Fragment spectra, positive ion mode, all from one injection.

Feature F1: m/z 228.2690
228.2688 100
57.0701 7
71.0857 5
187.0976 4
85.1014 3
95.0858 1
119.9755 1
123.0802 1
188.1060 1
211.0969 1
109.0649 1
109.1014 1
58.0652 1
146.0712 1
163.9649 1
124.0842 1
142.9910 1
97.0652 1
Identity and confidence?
The ion is C15H34N+. RT 728 s.

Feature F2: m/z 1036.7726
89.0599 100 C4H9O2+
133.0859 51 C6H13O3+
87.0442 23 C4H7O2+
177.1121 23 C8H17O4+
85.1013 17 C6H13+
117.0913 13 C6H13O2+
73.0649 10 C4H9O+
1036.7697 10 C52H110NO18+ precursor
97.1013 9 C7H13+
109.1015 7 C8H13+
130.0862 7
131.0702 6 C6H11O3+
341.3418 6 C22H45O2+
111.1170 5 C8H15+
1019.7416 5
123.0804 5
83.0856 5 C6H11+
1018.8607 4
Annotation?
C52H110NO18+; most likely C52H106O18 as [M+NH4]+. No structure assigned. RT 729 s.
Chance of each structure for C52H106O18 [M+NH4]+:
- CCCCCCCCCCCCCCCCCCOCCOCCOCCOCCOCCOCCOCCOCCOCCOCCOCCOCCOCCOCCOCCOCCOCCO: 48%
- none of these: 52%

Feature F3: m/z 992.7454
89.0599 100 C4H9O2+
133.0859 56 C6H13O3+
71.0855 23 C5H11+
87.0443 20 C4H7O2+
85.1013 19 C6H13+
177.1121 19 C8H17O4+
117.0912 13 C6H13O2+
73.0647 11 C4H9O+
992.7587 10 C50H106NO17+ precursor
97.1015 9 C7H13+
130.0862 9
83.0856 7 C6H11+
95.0859 7 C7H11+
111.1171 6 C8H15+
131.0706 6 C6H11O3+
85.0762 5
123.0805 4
175.0965 4 C8H15O4+
Identity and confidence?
[M+NH4]+ of C50H102O17; a weak lead is CCCCCCCCCCCCCCCCCCOCCOCCOCCOCCOCCOCCOCCOCCOCCOCCOCCOCCOCCOCCOCCOCCO or something close to it. RT 730 s.
Chance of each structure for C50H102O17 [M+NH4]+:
- CCCCCCCCCCCCCCCCCCOCCOCCOCCOCCOCCOCCOCCOCCOCCOCCOCCOCCOCCOCCOCCOCCO: 50%
- CC(C)CCCCCCCCCCCCCCCOCCOCCOCCOCCOCCOCCOCCOCCOCCOCCOCCOCCOCCOCCOCCOCCO: 4%
- none of these: 46%

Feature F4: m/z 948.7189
89.0599 100 C4H9O2+
133.0859 55 C6H13O3+
71.0855 24 C5H11+
85.1014 18 C6H13+
177.1121 17 C8H17O4+
87.0443 16 C4H7O2+
117.0912 12 C6H13O2+
948.7223 12 C48H102NO16+ precursor
73.0649 10 C4H9O+
97.1014 7 C7H13+
130.0861 7
69.0699 6 C5H9+
111.1169 6 C8H15+
83.0857 5 C6H11+
109.1015 4 C8H13+
131.0704 4 C6H11O3+
931.6917 4
95.0856 4
Identity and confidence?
C48H102NO16+; most likely C48H98O16 as [M+NH4]+. No structure assigned. RT 730 s.
Chance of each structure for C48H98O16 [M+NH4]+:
- CCCCCCCCCCCCCCCCCCOCCOCCOCCOCCOCCOCCOCCOCCOCCOCCOCCOCCOCCOCCOCCO: 48%
- none of these: 52%

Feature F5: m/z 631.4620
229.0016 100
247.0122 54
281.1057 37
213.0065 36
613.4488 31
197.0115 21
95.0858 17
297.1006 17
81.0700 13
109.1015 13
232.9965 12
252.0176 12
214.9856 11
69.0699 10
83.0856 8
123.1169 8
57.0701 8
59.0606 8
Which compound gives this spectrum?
Low-mass fragments fit 109.1015 C8H13+, 95.0858 C7H11+, 83.0856 C6H11+, 81.0700 C6H9+, 69.0699 C5H9+, 59.0606 C2H7N2+, 57.0701 C4H9+. No confident formula. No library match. RT 731 s.

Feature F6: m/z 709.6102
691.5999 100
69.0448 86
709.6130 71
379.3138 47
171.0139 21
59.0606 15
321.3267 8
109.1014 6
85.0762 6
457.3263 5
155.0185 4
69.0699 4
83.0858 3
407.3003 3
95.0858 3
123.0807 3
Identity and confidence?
Mass differences fit H2O to 691.5999. Low-mass fragments fit 109.1014 C8H13+, 85.0762 C4H9N2+, 69.0448 C3H5N2+, 59.0606 C2H7N2+. No confident formula. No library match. RT 731 s.

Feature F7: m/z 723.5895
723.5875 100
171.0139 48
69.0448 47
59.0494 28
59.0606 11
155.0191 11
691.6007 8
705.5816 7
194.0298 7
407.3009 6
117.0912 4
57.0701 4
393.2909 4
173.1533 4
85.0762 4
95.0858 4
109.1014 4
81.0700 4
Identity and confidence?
Low-mass fragments fit 117.0912 C6H13O2+, 109.1014 C8H13+, 95.0858 C7H11+, 85.0762 C4H9N2+, 81.0700 C6H9+, 69.0448 C3H5N2+, 59.0606 C2H7N2+, 59.0494 C3H7O+, 57.0701 C4H9+. No confident formula. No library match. RT 732 s.

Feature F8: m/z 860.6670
89.0599 100 C4H9O2+
133.0860 52 C6H13O3+
71.0856 30 C5H11+
860.6593 28 C44H94NO14+ precursor
177.1125 20 C8H17O4+
85.1014 18 C6H13+
87.0442 16 C4H7O2+
97.1014 15 C7H13+
229.0023 13
117.0912 12 C6H13O2+
73.0649 11 C4H9O+
83.0858 11 C6H11+
123.0807 10
247.0126 9
95.0857 8 C7H11+
69.0701 8 C5H9+
109.0654 7 C7H9O+
109.1019 7 C8H13+
Best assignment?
C44H94NO14+; most likely C44H90O14 as [M+NH4]+. No structure assigned. RT 734 s.
Chance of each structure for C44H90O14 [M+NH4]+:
- CCCCCCCCCCCCCCCCCCOCCOCCOCCOCCOCCOCCOCCOCCOCCOCCOCCOCCOCCO: 51%
- none of these: 49%

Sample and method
Mass spectrometer: Q Exactive
Study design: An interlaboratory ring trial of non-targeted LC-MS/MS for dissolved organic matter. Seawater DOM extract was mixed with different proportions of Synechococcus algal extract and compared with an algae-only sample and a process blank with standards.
Run type: pooled QC
Method: positive mode, Q Exactive, MS2 DDA
Dataset: DOM LCMS Interlab Ring Trial - Lab 2
MassIVE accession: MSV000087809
